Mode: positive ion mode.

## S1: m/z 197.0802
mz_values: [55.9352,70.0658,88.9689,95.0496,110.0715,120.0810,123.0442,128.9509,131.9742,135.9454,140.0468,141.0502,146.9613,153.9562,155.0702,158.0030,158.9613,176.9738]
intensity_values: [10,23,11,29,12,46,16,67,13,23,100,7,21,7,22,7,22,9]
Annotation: Mass differences fit C2H2O to 155.0702. By mass alone: 155.0702 C8H11O3+, 123.0442 C7H7O2+, 120.0810 C8H10N+, 95.0496 C6H7O+. Commonly read as 120.0810 (phenylalanine immonium), though other structures fit. No formula scored well. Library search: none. Retention time: 1.0 min.

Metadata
Organism or sample type: Homo sapiens
MS platform: Q Exactive
Study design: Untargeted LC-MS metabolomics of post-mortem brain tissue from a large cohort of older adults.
Material: brain tissue
Study: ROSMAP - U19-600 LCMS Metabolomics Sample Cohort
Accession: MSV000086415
